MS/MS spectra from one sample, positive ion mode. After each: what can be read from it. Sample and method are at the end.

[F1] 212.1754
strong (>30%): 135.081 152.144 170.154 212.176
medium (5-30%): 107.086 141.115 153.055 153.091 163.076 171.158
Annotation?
Fragments with one fitting formula: 152.144 C10H18N+, 107.086 C8H11+. Observed at 4.6 min.

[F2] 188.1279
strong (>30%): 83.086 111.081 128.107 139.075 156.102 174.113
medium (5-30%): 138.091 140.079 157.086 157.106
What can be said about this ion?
Fragments with one fitting formula: 83.086 C6H11+. Observed at 4.6 min.

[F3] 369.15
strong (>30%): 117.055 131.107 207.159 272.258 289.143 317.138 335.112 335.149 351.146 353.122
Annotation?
Fragments with one fitting formula: 117.055 C5H9O3+. Observed at 4.6 min.

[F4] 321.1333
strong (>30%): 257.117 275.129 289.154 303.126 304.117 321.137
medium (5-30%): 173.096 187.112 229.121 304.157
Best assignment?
Unassigned. Observed at 4.7 min.

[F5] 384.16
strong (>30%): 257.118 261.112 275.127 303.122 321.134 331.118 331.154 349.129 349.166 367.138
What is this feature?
Likely calcium adduct ion: CaC13H32N2O6S+. A better scan would help confirm this. Observed at 4.7 min.

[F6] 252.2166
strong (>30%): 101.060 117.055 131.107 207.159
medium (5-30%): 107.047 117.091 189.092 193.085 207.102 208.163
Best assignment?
Unknown. Observed at 4.7 min.

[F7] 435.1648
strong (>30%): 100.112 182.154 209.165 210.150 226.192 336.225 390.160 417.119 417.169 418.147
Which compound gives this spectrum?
Fragments with one fitting formula: 100.112 C6H14N+. Observed at 4.7 min.

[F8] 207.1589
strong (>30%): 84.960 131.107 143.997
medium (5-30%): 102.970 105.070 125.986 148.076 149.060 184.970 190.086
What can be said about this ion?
Unknown. Observed at 4.7 min.

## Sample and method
Source given for the study: environmental samples
Mass spectrometer: Q Exactive
Study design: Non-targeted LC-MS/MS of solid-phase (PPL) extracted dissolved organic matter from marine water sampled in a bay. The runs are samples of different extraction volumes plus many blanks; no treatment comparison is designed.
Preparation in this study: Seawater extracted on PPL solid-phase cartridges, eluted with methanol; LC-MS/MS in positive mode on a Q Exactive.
Material: seawater dissolved organic matter
Method: positive mode
Extract: PPL solid-phase extraction
Dataset: Marine DOM Hawaii K-Bay Survey
